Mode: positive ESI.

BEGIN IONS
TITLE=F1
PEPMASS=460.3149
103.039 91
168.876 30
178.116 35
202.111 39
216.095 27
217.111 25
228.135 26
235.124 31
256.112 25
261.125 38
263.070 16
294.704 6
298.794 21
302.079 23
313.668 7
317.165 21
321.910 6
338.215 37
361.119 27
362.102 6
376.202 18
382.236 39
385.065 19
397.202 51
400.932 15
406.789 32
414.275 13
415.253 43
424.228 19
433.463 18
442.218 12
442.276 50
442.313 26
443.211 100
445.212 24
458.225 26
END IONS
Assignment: Precursor loses C2H7N to 415.253, C2H6O to 414.275. RT 158 s.

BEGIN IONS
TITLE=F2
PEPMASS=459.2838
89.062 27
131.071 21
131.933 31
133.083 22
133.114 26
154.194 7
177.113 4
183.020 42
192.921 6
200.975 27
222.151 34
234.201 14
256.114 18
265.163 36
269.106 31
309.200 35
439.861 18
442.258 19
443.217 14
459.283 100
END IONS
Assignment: Tentative composition C20H43O11+. This scan alone may not settle the call. Some main peaks are unassigned, so the spectrum may be mixed. RT 164 s.

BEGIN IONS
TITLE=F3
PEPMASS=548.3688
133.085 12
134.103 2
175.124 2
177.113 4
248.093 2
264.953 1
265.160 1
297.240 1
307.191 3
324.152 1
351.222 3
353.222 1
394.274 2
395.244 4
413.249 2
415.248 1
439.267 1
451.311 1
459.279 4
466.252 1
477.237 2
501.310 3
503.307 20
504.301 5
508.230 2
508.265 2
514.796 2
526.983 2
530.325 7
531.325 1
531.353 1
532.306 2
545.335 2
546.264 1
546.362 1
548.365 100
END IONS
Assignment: Tentative composition C24H54NO12+. Likely class: Organooxygen compounds. This scan alone may not settle the call. RT 167 s.
Annotated peaks: 133.085 = C6H13O3+; 177.113 = C8H17O4+; 248.093 = C13H14NO4+; 265.160 = C19H21O+; 297.240 = C18H33O3+; 459.279 = C20H43O11+ (C4H11NO lost); 503.307 = C22H47O12+ (C2H7N lost); 504.301 = C21H46NO12+ (C3H8 lost)

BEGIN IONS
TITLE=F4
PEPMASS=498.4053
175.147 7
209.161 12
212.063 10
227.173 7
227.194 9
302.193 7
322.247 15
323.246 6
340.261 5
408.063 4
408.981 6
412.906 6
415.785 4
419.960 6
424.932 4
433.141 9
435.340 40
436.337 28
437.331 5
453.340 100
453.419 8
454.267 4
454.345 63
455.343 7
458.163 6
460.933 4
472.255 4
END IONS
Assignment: Tentative formulas, best first: C31H52N3O2+, score 0.17. RT 168 s.

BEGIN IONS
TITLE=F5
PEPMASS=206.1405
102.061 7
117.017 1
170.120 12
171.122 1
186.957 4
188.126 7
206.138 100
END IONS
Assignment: The ion is C9H20NO4+. RT 170 s.

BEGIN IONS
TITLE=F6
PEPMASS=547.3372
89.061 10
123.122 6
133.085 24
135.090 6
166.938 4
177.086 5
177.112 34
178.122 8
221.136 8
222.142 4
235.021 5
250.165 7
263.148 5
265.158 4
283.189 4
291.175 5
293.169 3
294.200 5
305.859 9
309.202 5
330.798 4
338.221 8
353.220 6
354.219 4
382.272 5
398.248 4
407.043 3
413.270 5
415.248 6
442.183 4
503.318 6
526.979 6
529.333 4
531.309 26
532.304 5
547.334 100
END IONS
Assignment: Tentatively dodecaethylene glycol, OCCOCCOCCOCCOCCOCCOCCOCCOCCOCCOCCOCCO (C24H50O13, [M+H]+). This scan alone may not settle the call. RT 173 s.
Ranked candidates for C24H50O13 [M+H]+: 0.55 dodecaethylene glycol, OCCOCCOCCOCCOCCOCCOCCOCCOCCOCCOCCOCCO; 0.09 OCCOCCOCCOCCOCCOCCCCOCCOCCOCCOCCOCCOO; 0.03 COC(COCCOCCOCCOCCOCCOCCOCCOCCOCCOCCO)OC; 0.33 not listed
Annotated peaks: 89.061 = C4H9O2+; 133.085 = C6H13O3+; 177.112 = C8H17O4+; 221.136 = C10H21O5+; 263.148 = C12H23O6+; 265.158 = C19H21O+; 283.189 = C16H27O4+; 291.175 = C21H23O+; 353.220 = C16H33O8+ (C8H18O5 lost); 413.270 = C19H41O9+ (C5H10O4 lost); 547.334 = precursor

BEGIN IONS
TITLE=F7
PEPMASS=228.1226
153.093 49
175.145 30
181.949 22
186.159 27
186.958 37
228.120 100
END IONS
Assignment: Tentative composition C9H19NNaO4+. Another ion of the same compound would help confirm this. Some main peaks are unassigned, so the spectrum may be mixed. RT 180 s.

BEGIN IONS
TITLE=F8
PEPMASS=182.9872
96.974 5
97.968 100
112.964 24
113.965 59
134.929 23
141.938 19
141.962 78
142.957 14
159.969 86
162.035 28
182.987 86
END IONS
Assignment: Reads as inorganic or metal-containing ion. RT 181 s.

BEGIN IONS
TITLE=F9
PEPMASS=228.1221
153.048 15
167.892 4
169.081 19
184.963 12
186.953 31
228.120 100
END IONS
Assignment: The ion is C9H19NNaO4+. Another ion of the same compound would help confirm this. RT 184 s.

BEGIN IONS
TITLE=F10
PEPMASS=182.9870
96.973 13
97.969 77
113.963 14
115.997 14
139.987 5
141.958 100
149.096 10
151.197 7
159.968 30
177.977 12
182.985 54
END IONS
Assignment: Reads as inorganic or metal-containing ion. RT 192 s.

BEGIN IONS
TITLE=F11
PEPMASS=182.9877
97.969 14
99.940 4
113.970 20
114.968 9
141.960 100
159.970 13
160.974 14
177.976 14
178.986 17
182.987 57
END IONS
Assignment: Reads as inorganic or metal-containing ion. RT 194 s.

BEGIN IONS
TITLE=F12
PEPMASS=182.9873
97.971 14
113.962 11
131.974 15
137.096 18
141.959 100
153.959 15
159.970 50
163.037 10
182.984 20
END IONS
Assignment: Tentative composition C4H6N2NaOP2+. RT 194 s.
Annotated peaks: 153.959 = C3H3NNaOP2+ (CH3N lost); 182.984 = precursor

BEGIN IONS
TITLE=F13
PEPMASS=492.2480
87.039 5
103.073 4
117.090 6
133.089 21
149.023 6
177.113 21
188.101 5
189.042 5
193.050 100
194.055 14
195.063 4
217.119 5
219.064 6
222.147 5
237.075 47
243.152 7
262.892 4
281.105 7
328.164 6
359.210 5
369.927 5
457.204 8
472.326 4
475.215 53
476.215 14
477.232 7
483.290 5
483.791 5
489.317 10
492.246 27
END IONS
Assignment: The ion is C22H38NO11+. Likely class: Benzene and substituted derivatives. This scan alone may not settle the call. RT 205 s.
Annotated peaks: 117.090 = C6H13O2+; 149.023 = C8H5O3+; 177.113 = C8H17O4+; 193.050 = C10H9O4+; 195.063 = C10H11O4+; 219.064 = C12H11O4+; 222.147 = C13H20NO2+; 237.075 = C12H13O5+; 328.164 = C12H26NO9+ (C10H12O2 lost); 457.204 = C22H33O10+ (H2O + NH3 lost); 475.215 = C22H35O11+ (NH3 lost); 476.215 = C21H34NO11+ (CH4 lost); 492.246 = precursor

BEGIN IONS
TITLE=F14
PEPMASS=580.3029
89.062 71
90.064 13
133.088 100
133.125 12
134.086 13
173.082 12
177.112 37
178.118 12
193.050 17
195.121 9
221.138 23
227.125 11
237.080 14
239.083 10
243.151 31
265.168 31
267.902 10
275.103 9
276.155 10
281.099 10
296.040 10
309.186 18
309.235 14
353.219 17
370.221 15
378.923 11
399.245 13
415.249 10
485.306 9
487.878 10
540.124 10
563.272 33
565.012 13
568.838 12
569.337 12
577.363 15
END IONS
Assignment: Tentative composition C26H46NO13+. This scan alone may not settle the call. RT 214 s.
Annotated peaks: 133.088 = C6H13O3+; 173.082 = C8H13O4+; 177.112 = C8H17O4+; 193.050 = C10H9O4+; 195.121 = C8H19O5+; 221.138 = C10H21O5+; 227.125 = C12H19O4+; 239.083 = C19H11+; 275.103 = C19H15O2+; 296.040 = C12H10NO8+; 309.186 = C21H25O2+; 370.221 = C19H32NO6+; 563.272 = C26H43O13+ (NH3 lost)

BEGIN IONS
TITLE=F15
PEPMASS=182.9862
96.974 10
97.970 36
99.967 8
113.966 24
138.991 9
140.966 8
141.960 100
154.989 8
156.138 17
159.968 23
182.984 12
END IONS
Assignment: Reads as inorganic or metal-containing ion. RT 228 s.

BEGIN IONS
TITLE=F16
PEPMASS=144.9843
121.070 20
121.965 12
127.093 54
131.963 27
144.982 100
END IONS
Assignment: Tentative composition C5H2N2NaS+. This scan alone may not settle the call. Some main peaks are unassigned, so the spectrum may be mixed. RT 229 s.

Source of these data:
Sample origin: Homo sapiens
Mass spectrometer: maXis
Study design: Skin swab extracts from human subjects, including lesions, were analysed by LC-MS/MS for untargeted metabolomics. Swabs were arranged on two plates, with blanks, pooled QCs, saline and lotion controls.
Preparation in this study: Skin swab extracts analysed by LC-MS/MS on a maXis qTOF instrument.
Material: skin swab extract
Project: skin swabs
Keywords: skin swabs, lesions
MassIVE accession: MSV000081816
